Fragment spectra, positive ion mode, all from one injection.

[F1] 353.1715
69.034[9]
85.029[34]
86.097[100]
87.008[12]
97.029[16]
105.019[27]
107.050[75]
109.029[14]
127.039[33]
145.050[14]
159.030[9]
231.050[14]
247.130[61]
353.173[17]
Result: Candidate ion formulas, none certain: C17H25N2O6+ (score 0.60, explains 87%). If right, neutral C17H24N2O6, [M+H]+. Under C17H25N2O6+: peaks explained: 247.130 C10H19N2O5+, 159.030 C6H7O5+, 145.050 C6H9O4+, 127.039 C6H7O3+, 109.029 C6H5O2+, 107.050 C7H7O+, 105.019 C3H5O4+, 97.029 C5H5O2+, 87.008 C3H3O3+, 86.097 C5H12N+, 85.029 C4H5O2+, 69.034 C4H5O+. RT = 234 s

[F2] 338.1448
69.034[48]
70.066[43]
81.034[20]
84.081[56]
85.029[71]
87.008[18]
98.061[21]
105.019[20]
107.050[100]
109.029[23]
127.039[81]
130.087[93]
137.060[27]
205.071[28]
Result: Low-mass fragments fit 130.087 C6H12NO2+, 127.039 C6H7O3+, 109.029 C6H5O2+, 107.050 C7H7O+, 105.019 C3H5O4+, 98.061 C5H8NO+, 87.008 C3H3O3+, 85.029 C4H5O2+, 84.081 C5H10N+, 81.034 C5H5O+, 70.066 C4H8N+, 69.034 C4H5O+. RT = 240 s

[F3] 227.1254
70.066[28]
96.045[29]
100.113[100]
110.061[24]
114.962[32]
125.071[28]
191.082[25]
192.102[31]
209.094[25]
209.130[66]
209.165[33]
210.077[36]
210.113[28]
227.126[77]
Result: No confident match or formula. RT = 226 s

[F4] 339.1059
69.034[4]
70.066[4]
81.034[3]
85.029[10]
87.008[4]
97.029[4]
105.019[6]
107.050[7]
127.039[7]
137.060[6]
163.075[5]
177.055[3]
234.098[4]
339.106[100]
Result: Low-mass fragments fit 127.039 C6H7O3+, 107.050 C7H7O+, 105.019 C3H5O4+, 97.029 C5H5O2+, 87.008 C3H3O3+, 85.029 C4H5O2+, 81.034 C5H5O+, 70.066 C4H8N+, 69.034 C4H5O+. RT = 228 s

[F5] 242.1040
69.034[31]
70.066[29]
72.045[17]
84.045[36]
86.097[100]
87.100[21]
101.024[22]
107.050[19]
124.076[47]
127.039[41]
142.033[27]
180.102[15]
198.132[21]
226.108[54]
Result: Ion formula C12H12N5O+; adduct and structure open. This scan alone may not settle the call. RT = 221 s

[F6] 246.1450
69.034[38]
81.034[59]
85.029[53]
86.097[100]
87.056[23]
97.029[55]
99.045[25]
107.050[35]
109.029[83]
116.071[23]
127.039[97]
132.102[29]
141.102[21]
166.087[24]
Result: Low-mass fragments fit 132.102 C6H14NO2+, 127.039 C6H7O3+, 116.071 C5H10NO2+, 99.045 C5H7O2+, 97.029 C5H5O2+, 87.056 C3H7N2O+, 86.097 C5H12N+, 85.029 C4H5O2+, 81.034 C5H5O+, 69.034 C4H5O+. RT = 236 s

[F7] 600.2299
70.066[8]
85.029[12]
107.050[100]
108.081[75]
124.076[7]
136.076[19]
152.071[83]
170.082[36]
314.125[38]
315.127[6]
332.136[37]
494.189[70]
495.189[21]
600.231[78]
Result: Tentative composition C27H38NO14+. (p = 0.76). RT = 236 s.
Peak assignments: 70.066 = C4H8N+; 85.029 = C4H5O2+; 107.050 = C7H7O+; 108.081 = C7H10N+; 124.076 = C7H10NO+; 136.076 = C8H10NO+; 152.071 = C8H10NO2+; 170.082 = C8H12NO3+; 314.125 = C14H20NO7+; 332.136 = C14H22NO8+; 494.189 = C20H32NO13+ (loss of C7H6O); 495.189 = C24H31O11+ (loss of C3H7NO3); 600.231 = C27H38NO14+ precursor

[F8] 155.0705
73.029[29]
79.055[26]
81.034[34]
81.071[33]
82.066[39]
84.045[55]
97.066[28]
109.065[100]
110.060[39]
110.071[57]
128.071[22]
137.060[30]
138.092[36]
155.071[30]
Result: Tentative composition C8H11O3+. (p = 0.87). RT = 240 s.
Peak assignments: 73.029 = C3H5O2+ (loss of C5H6O); 79.055 = C6H7+ (loss of C2H4O3); 81.034 = C5H5O+ (loss of C3H6O2); 81.071 = C6H9+ (loss of C2H2O3); 97.066 = C6H9O+ (loss of C2H2O2); 109.065 = C7H9O+ (loss of CH2O2); 137.060 = C8H9O2+ (loss of H2O); 155.071 = C8H11O3+ precursor

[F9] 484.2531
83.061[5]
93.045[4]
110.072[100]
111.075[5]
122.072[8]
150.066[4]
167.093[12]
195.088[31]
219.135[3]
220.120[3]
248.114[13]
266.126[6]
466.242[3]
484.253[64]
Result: Tentative composition C20H34N7O7+. (p = 0.51). RT = 231 s.
Peak assignments: 83.061 = C4H7N2+; 110.072 = C5H8N3+; 122.072 = C6H8N3+; 150.066 = C7H8N3O+; 248.114 = C10H18NO6+; 266.126 = C11H16N5O3+; 484.253 = C20H34N7O7+ precursor

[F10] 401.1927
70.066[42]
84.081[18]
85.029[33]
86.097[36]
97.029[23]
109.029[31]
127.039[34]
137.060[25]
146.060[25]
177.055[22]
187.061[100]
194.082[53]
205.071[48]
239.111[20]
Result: Low-mass fragments fit 137.060 C8H9O2+, 127.039 C6H7O3+, 109.029 C6H5O2+, 97.029 C5H5O2+, 86.097 C5H12N+, 85.029 C4H5O2+, 84.081 C5H10N+. RT = 237 s

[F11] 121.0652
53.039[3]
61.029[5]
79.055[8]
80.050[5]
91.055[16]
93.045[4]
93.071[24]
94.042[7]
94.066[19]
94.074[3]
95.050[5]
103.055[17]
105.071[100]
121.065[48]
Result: Ion formula C8H9O+; adduct and structure open. RT = 236 s

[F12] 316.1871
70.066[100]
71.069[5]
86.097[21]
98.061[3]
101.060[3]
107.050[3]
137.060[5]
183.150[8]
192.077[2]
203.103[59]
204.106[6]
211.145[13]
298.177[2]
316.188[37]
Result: [M+H]+ of C14H25N3O5; a weak lead is Leu-Pro-Ser, CC(C)CC(N)C(=O)N1CCCC1C(=O)NC(CO)C(=O)O or something close to it. Class: Polypeptides. (p = 0.51). RT = 225 s.
Peak assignments: 70.066 = C4H8N+; 86.097 = C5H12N+; 137.060 = C8H9O2+ (loss of C6H17N3O3); 183.150 = C10H19N2O+ (loss of C4H7NO4); 203.103 = C8H15N2O4+ (loss of C6H11NO); 211.145 = C11H19N2O2+ (loss of C3H7NO3); 316.188 = C14H26N3O5+ precursor
Chance of each structure for C14H25N3O5 [M+H]+: 30% Ile-Pro-Ser, CCC(C)C(N)C(=O)N1CCCC1C(=O)NC(CO)C(=O)O; 3% Leu-Pro-Ser, CC(C)CC(N)C(=O)N1CCCC1C(=O)NC(CO)C(=O)O; 67% not listed

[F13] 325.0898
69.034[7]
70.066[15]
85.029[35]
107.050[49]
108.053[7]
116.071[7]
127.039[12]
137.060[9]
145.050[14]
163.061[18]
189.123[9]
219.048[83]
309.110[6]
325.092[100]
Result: Low-mass fragments fit 163.061 C6H11O5+, 127.039 C6H7O3+, 116.071 C5H10NO2+, 107.050 C7H7O+, 85.029 C4H5O2+, 70.066 C4H8N+. RT = 240 s

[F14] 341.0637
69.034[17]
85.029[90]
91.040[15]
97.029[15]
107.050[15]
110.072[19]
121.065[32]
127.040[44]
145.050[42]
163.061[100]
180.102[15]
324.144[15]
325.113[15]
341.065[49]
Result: Low-mass fragments fit 145.050 C6H9O4+, 127.040 C6H7O3+, 121.065 C8H9O+, 110.072 C5H8N3+, 107.050 C7H7O+, 97.029 C5H5O2+, 91.040 C3H7O3+, 85.029 C4H5O2+, 69.034 C4H5O+. RT = 241 s

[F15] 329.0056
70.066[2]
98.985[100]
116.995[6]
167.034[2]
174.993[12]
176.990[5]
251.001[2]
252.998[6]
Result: Tentative composition C9H19Cl3O4P+. What was isolated is the M+2 isotope of that ion. RT = 241 s

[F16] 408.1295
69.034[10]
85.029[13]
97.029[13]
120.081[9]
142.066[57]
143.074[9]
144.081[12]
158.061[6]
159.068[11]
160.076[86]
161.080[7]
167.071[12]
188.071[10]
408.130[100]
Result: C19H22NO9+; most likely C19H21NO9 as [M+H]+. No structure assigned. (p = 0.80). RT = 242 s.
Peak assignments: 69.034 = C4H5O+; 85.029 = C4H5O2+; 97.029 = C5H5O2+; 120.081 = C8H10N+; 142.066 = C10H8N+; 143.074 = C10H9N+•; 144.081 = C10H10N+; 158.061 = C10H8NO+; 159.068 = C10H9NO+•; 160.076 = C10H10NO+; 167.071 = C9H11O3+; 188.071 = C11H10NO2+; 408.130 = C19H22NO9+ precursor

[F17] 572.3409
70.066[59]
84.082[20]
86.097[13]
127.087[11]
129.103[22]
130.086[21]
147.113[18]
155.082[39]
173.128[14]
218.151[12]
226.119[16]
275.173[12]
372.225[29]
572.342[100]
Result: Tentative composition C25H46N7O8+. (p = 0.51). RT = 231 s.
Peak assignments: 70.066 = C4H8N+; 84.082 = C5H10N+; 86.097 = C5H12N+; 127.087 = C6H11N2O+; 129.103 = C6H13N2O+; 130.086 = C6H12NO2+; 147.113 = C6H15N2O2+; 155.082 = C7H11N2O2+; 218.151 = C9H20N3O3+; 226.119 = C10H16N3O3+; 275.173 = C11H23N4O4+; 572.342 = C25H46N7O8+ precursor

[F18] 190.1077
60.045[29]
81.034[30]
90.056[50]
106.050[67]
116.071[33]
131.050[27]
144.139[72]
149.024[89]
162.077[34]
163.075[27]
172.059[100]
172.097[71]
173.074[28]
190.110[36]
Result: Ion formula C8H16NO4+; adduct and structure open. (p = 1.00). RT = 225 s.
Peak assignments: 60.045 = C2H6NO+ (loss of C6H10O3); 81.034 = C5H5O+ (loss of C3H11NO3); 90.056 = C3H8NO2+ (loss of C5H8O2); 106.050 = C3H8NO3+ (loss of C5H8O); 116.071 = C5H10NO2+ (loss of C3H6O2); 162.077 = C6H12NO4+ (loss of C2H4); 172.097 = C8H14NO3+ (loss of H2O); 190.110 = C8H16NO4+ precursor

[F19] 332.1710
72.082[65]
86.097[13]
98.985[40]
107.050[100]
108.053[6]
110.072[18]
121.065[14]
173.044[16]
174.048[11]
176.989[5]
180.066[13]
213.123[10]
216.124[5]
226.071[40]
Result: Low-mass fragments fit 110.072 C5H8N3+, 107.050 C7H7O+, 86.097 C5H12N+, 72.082 C4H10N+. RT = 243 s

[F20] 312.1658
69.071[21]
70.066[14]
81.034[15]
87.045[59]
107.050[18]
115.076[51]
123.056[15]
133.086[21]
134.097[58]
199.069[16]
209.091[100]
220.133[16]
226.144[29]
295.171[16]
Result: Tentative composition C12H26NO8+. This scan alone may not settle the call. (p = 0.88). RT = 237 s.
Peak assignments: 69.071 = C5H9+; 81.034 = C5H5O+; 87.045 = C4H7O2+; 107.050 = C7H7O+; 115.076 = C6H11O2+ (loss of C6H15NO6); 133.086 = C6H13O3+ (loss of C6H13NO5)

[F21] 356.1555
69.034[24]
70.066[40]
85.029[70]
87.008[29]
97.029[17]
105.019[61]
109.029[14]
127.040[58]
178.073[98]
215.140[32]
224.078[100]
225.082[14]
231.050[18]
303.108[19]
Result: Tentative composition C13H26NO10+. Another ion of the same compound would help confirm this. (p = 0.69). RT = 231 s.
Peak assignments: 69.034 = C4H5O+; 85.029 = C4H5O2+; 87.008 = C3H3O3+; 97.029 = C5H5O2+; 105.019 = C3H5O4+; 109.029 = C6H5O2+; 127.040 = C6H7O3+; 178.073 = C6H12NO5+ (loss of C7H14O5); 224.078 = C7H14NO7+ (loss of C6H12O3)

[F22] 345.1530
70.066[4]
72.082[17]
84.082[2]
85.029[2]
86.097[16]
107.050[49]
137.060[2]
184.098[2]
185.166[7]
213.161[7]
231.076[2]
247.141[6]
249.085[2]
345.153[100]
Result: Low-mass fragments fit 107.050 C7H7O+, 86.097 C5H12N+, 72.082 C4H10N+, 70.066 C4H8N+. RT = 225 s

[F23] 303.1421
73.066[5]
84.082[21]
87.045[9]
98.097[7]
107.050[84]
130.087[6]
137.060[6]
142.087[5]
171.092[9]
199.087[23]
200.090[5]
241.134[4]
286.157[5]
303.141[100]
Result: Low-mass fragments fit 142.087 C7H12NO2+, 130.087 C6H12NO2+, 107.050 C7H7O+, 98.097 C6H12N+, 87.045 C4H7O2+, 84.082 C5H10N+, 73.066 C4H9O+. RT = 232 s

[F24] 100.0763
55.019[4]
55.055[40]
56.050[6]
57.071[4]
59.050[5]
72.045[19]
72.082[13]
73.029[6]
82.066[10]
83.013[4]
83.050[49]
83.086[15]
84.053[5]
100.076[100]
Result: C5H10NO+; most likely C5H9NO as [M+H]+. No structure assigned. (p = 0.72). RT = 220 s.
Peak assignments: 55.019 = C3H3O+ (loss of C2H7N); 55.055 = C4H7+ (loss of CH3NO); 56.050 = C3H6N+ (loss of C2H4O); 57.071 = C4H9+ (loss of HNCO); 59.050 = C3H7O+ (loss of C2H3N); 72.045 = C3H6NO+ (loss of C2H4); 72.082 = C4H10N+ (loss of CO); 82.066 = C5H8N+ (loss of H2O); 83.050 = C5H7O+ (loss of NH3); 100.076 = C5H10NO+ precursor

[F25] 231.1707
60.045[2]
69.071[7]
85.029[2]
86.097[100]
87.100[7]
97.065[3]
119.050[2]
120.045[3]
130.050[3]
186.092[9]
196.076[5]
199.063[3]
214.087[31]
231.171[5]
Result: [M+H]+ of C11H22N2O3; a weak lead is H-Ile-Val-OH, CCC(C)C(N)C(=O)NC(C(=O)O)C(C)C or something close to it. Class: Carboxylic acids and derivatives. (p = 0.54). RT = 228 s.
Peak assignments: 69.071 = C5H9+ (loss of C6H14N2O3); 86.097 = C5H12N+ (loss of C6H11NO3); 231.171 = C11H23N2O3+ precursor
Chance of each structure for C11H22N2O3 [M+H]+: 27% H-Ile-Val-OH, CCC(C)C(N)C(=O)NC(C(=O)O)C(C)C; 6% Leucylvaline, CC(C)CC(N)C(=O)NC(C(=O)O)C(C)C; 67% not listed

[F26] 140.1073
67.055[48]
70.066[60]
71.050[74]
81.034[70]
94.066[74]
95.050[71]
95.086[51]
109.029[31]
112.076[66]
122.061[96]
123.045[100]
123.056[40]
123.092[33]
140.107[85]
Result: Ion formula C8H14NO+; adduct and structure open. (p = 0.99). RT = 225 s.
Peak assignments: 67.055 = C5H7+ (loss of C3H7NO); 70.066 = C4H8N+ (loss of C4H6O); 71.050 = C4H7O+ (loss of C4H7N); 81.034 = C5H5O+ (loss of C3H9N); 94.066 = C6H8N+ (loss of C2H6O); 95.050 = C6H7O+ (loss of C2H7N); 95.086 = C7H11+ (loss of CH3NO); 112.076 = C6H10NO+ (loss of C2H4); 140.107 = C8H14NO+ precursor

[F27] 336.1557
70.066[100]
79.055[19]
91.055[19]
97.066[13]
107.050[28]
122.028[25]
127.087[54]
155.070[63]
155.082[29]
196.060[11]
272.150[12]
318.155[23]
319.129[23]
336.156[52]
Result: C16H22N3O5+; most likely C16H21N3O5 as [M+H]+. No structure assigned. (p = 0.85). RT = 221 s.
Peak assignments: 70.066 = C4H8N+; 79.055 = C6H7+; 91.055 = C7H7+; 97.066 = C6H9O+; 107.050 = C7H7O+; 127.087 = C6H11N2O+; 155.070 = C8H11O3+ (loss of C8H11N3O2); 155.082 = C7H11N2O2+ (loss of C9H11NO3); 336.156 = C16H22N3O5+ precursor
Chance of each structure for C16H21N3O5 [M+H]+: 14% Gly-Pro-Tyr, NCC(=O)N1CCCC1C(=O)NC(Cc1ccc(O)cc1)C(=O)O; 86% not listed

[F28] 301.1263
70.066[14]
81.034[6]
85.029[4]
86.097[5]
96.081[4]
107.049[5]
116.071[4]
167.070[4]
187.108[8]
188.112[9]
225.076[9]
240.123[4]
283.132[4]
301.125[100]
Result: Low-mass fragments fit 116.071 C5H10NO2+, 107.049 C7H7O+, 96.081 C6H10N+, 86.097 C5H12N+, 85.029 C4H5O2+, 81.034 C5H5O+, 70.066 C4H8N+. RT = 238 s

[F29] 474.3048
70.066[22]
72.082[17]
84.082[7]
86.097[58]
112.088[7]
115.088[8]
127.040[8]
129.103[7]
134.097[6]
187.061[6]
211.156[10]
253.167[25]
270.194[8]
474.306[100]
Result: Low-mass fragments fit 134.097 C9H12N+, 129.103 C6H13N2O+, 127.040 C6H7O3+, 115.088 C5H11N2O+, 112.088 C5H10N3+, 86.097 C5H12N+, 84.082 C5H10N+, 72.082 C4H10N+, 70.066 C4H8N+. RT = 220 s

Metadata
Species: Cyrtopodium glutiniferum
Acquired on: Q Exactive Plus
Preparation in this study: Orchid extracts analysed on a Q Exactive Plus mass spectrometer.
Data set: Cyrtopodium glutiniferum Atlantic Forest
